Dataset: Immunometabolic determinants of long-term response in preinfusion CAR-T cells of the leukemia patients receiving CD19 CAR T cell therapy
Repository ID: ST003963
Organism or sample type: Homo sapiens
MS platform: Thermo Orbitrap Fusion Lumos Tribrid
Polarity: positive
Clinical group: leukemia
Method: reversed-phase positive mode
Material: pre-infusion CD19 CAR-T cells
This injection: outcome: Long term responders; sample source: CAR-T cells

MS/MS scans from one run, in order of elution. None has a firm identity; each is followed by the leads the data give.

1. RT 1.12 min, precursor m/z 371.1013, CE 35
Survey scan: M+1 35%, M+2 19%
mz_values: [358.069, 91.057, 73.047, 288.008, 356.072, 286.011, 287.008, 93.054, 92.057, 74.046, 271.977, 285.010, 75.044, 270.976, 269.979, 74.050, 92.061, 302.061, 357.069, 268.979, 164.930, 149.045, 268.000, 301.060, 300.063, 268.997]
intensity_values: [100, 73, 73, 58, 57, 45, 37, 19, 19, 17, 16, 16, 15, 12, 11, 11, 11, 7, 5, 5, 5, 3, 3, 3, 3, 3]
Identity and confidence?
Reads as metal adduct ion. (p = 0.50)

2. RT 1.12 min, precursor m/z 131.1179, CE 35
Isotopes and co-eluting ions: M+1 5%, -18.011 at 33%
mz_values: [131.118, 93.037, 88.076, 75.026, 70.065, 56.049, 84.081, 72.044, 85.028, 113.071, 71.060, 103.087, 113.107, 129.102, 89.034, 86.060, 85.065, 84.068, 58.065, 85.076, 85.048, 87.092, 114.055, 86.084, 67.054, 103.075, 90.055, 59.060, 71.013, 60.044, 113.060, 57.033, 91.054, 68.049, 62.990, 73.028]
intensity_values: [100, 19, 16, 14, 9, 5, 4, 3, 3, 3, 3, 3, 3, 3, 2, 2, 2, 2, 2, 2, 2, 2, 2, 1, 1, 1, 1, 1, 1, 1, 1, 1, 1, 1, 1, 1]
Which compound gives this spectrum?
The ion is C6H15N2O+. Class: Diazinanes. May be an in-source fragment. (p = 1.00).
Peak assignments: m/z 131.118 precursor | m/z 113.107 C6H13N2+ (loss of H2O) | m/z 103.087 C4H11N2O+ (loss of C2H4) | m/z 88.076 C4H10NO+ (loss of C2H5N) | m/z 87.092 C4H11N2+ (loss of C2H4O) | m/z 86.060 C4H8NO+ (loss of C2H7N) | m/z 85.076 C4H9N2+ (loss of C2H6O) | m/z 85.065 C5H9O+ (loss of CH6N2) | m/z 84.081 C5H10N+ (loss of CH5NO) | m/z 72.044 C3H6NO+ (loss of C3H9N) | m/z 71.060 C3H7N2+ (loss of C3H8O) | m/z 70.065 C4H8N+ (loss of C2H7NO) | m/z 68.049 C4H6N+ (loss of C2H9NO) | m/z 67.054 C5H7+ (loss of CH8N2O) | m/z 60.044 C2H6NO+ (loss of C4H9N) | m/z 59.060 C2H7N2+ (loss of C4H8O) | m/z 58.065 C3H8N+ (loss of C3H7NO) | m/z 57.033 C3H5O+ (loss of C3H10N2) | m/z 56.049 C3H6N+ (loss of C3H9NO)

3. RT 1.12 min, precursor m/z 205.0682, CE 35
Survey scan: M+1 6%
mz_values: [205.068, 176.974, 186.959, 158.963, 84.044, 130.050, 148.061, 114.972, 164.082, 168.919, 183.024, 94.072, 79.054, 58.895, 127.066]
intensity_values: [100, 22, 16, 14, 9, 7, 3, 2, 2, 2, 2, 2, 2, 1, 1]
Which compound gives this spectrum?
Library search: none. Formula: undetermined. Fragments with one fitting formula: 148.061 C5H10NO4+, 130.050 C5H8NO3+, 84.044 C4H6NO+, 79.054 C6H7+.
